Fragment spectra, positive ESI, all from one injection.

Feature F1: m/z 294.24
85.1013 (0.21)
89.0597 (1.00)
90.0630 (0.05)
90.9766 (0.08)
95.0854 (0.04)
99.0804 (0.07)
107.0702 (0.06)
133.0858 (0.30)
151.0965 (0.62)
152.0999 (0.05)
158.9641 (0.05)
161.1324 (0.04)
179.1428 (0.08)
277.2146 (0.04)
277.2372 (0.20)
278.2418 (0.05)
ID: Fragments with one fitting formula: 107.0702 C4H11O3+, 89.0597 C4H9O2+, 85.1013 C6H13+. Often a marker: 89.0597 (polyethylene glycol unit); isomers are possible. Retention 598 s.

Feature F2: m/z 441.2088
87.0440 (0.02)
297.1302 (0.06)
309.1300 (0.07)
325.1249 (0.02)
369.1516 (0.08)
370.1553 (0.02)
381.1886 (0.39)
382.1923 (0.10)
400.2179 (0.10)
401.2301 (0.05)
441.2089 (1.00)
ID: Fragments with one fitting formula: 87.0440 C4H7O2+. Retention 598 s.

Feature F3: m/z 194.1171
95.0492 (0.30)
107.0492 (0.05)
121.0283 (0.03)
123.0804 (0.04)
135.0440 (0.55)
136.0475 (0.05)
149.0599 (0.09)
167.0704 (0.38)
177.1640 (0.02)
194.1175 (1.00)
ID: Unassigned. Retention 590 s.

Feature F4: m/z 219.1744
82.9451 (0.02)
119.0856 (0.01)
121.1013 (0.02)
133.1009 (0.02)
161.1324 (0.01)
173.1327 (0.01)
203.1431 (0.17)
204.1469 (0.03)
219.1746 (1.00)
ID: Fragments with one fitting formula: 173.1327 C13H17+, 161.1324 C12H17+, 133.1009 C10H13+, 121.1013 C9H13+, 119.0856 C9H11+. Retention 583 s.

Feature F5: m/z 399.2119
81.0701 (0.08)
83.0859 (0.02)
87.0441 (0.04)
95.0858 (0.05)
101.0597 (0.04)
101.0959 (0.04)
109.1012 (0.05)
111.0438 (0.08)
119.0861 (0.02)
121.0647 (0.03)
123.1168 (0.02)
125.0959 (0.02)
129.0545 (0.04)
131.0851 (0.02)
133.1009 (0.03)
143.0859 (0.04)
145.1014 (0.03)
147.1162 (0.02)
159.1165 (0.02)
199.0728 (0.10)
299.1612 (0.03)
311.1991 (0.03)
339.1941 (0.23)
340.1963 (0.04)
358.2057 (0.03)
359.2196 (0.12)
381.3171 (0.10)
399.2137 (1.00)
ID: Fragments with one fitting formula: 159.1165 C12H15+, 147.1162 C11H15+, 145.1014 C11H13+, 143.0859 C11H11+, 133.1009 C10H13+, 131.0851 C10H11+, 123.1168 C9H15+, 119.0861 C9H11+, 109.1012 C8H13+, 95.0858 C7H11+, 87.0441 C4H7O2+, 83.0859 C6H11+, 81.0701 C6H9+. Retention 599 s.

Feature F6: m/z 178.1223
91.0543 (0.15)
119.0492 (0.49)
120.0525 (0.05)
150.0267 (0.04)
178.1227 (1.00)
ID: Fragments with one fitting formula: 91.0543 C7H7+. Often a marker: 91.0543 (benzyl or tropylium); isomers are possible. Retention 592 s.

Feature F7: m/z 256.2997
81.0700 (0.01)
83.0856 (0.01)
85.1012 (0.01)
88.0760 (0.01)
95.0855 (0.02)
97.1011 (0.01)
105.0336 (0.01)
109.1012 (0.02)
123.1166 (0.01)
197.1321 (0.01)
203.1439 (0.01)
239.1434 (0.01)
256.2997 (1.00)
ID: Fragments with one fitting formula: 85.1012 C6H13+. Retention 598 s.

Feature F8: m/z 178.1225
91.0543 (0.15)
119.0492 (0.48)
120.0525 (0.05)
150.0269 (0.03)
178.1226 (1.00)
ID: Fragments with one fitting formula: 91.0543 C7H7+. Often a marker: 91.0543 (benzyl or tropylium); isomers are possible. Retention 598 s.

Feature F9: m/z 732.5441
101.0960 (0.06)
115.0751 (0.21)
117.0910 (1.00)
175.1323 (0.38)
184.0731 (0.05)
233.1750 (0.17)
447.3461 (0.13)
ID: Not annotated. Retention 594 s.

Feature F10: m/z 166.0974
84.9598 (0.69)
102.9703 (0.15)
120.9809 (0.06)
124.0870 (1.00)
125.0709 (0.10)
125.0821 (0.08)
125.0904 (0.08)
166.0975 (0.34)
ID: Fragments with one fitting formula: 125.0821 C5H9N4+. Retention 595 s.

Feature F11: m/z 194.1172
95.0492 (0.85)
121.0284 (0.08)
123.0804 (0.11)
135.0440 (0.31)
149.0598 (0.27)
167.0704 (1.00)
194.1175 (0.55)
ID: Not annotated. Retention 584 s.

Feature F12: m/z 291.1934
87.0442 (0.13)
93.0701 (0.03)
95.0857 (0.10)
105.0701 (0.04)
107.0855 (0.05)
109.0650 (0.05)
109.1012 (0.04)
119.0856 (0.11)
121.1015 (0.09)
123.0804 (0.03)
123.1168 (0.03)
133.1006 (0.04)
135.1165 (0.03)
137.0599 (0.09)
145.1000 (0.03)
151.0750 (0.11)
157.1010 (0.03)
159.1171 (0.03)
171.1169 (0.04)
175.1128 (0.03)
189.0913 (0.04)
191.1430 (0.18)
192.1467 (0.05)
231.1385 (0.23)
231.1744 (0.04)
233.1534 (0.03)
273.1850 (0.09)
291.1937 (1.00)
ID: Fragments with one fitting formula: 157.1010 C12H13+, 135.1165 C10H15+, 133.1006 C10H13+, 123.1168 C9H15+, 121.1015 C9H13+, 109.1012 C8H13+, 109.0650 C7H9O+, 107.0855 C8H11+, 95.0857 C7H11+, 93.0701 C7H9+, 87.0442 C4H7O2+. Retention 599 s.

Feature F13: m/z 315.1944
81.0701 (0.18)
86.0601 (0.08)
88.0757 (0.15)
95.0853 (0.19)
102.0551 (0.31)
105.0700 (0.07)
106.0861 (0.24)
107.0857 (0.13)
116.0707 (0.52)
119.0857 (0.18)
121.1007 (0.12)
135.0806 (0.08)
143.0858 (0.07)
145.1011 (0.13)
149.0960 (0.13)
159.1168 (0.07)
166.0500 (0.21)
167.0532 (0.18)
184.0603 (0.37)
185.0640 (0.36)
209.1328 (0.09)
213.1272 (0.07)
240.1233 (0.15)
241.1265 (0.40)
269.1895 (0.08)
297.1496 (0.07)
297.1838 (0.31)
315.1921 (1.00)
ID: Fragments with one fitting formula: 159.1168 C12H15+, 145.1011 C11H13+, 143.0858 C11H11+, 135.0806 C9H11O+, 121.1007 C9H13+, 119.0857 C9H11+, 107.0857 C8H11+, 106.0861 C4H12NO2+, 105.0700 C8H9+, 102.0551 C4H8NO2+, 95.0853 C7H11+, 88.0757 C4H10NO+, 86.0601 C4H8NO+, 81.0701 C6H9+. Retention 579 s.

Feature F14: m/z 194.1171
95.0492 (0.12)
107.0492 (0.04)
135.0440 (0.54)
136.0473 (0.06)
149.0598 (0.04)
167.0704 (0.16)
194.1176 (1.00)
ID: Fragments with one fitting formula: 107.0492 C7H7O+, 95.0492 C6H7O+. Retention 596 s.

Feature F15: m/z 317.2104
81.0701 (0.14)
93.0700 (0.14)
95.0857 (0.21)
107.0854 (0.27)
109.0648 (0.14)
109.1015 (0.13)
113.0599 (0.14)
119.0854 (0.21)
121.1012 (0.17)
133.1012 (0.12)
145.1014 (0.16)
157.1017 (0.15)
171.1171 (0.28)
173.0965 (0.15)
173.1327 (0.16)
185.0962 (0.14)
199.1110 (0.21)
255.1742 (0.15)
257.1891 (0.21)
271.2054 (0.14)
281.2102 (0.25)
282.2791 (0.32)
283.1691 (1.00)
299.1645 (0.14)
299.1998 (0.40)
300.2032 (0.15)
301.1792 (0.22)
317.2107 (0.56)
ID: Fragments with one fitting formula: 173.1327 C13H17+, 171.1171 C13H15+, 157.1017 C12H13+, 145.1014 C11H13+, 133.1012 C10H13+, 121.1012 C9H13+, 119.0854 C9H11+, 113.0599 C6H9O2+, 109.1015 C8H13+, 107.0854 C8H11+, 95.0857 C7H11+, 93.0700 C7H9+, 81.0701 C6H9+. Retention 581 s.

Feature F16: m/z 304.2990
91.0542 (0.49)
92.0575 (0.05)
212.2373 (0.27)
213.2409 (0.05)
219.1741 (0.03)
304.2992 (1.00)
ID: Fragments with one fitting formula: 91.0542 C7H7+. Often a marker: 91.0542 (benzyl or tropylium); isomers are possible. Retention 602 s.

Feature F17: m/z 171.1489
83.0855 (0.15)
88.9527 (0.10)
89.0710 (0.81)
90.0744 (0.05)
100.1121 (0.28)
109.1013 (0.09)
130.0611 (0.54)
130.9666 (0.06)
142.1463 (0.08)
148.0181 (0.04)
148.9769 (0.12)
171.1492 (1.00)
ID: Fragments with one fitting formula: 109.1013 C8H13+, 100.1121 C6H14N+, 89.0710 C3H9N2O+, 83.0855 C6H11+. Retention 583 s.

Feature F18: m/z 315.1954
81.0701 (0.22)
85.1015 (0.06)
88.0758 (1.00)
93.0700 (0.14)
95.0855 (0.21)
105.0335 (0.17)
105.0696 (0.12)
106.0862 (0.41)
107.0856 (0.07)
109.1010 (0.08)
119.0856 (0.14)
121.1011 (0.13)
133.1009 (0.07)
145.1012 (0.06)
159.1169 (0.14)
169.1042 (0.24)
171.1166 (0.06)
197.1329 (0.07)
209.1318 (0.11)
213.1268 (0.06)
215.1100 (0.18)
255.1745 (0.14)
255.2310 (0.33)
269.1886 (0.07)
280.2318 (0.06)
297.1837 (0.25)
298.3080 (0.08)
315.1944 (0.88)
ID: Fragments with one fitting formula: 171.1166 C13H15+, 159.1169 C12H15+, 145.1012 C11H13+, 133.1009 C10H13+, 121.1011 C9H13+, 119.0856 C9H11+, 109.1010 C8H13+, 107.0856 C8H11+, 106.0862 C4H12NO2+, 105.0696 C8H9+, 95.0855 C7H11+, 93.0700 C7H9+, 88.0758 C4H10NO+, 85.1015 C6H13+, 81.0701 C6H9+. Retention 590 s.

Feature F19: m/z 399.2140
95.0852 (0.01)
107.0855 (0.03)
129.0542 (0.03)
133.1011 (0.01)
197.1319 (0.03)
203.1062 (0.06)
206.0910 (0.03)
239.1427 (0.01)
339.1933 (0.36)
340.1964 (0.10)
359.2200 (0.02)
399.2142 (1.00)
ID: Fragments with one fitting formula: 107.0855 C8H11+. Retention 587 s.

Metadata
Source given for the study: environmental samples
MS platform: Q Exactive
Preparation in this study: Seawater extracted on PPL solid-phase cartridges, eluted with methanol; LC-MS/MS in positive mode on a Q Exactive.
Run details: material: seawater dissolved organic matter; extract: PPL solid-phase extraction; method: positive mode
Study: Marine DOM Hawaii K-Bay Survey
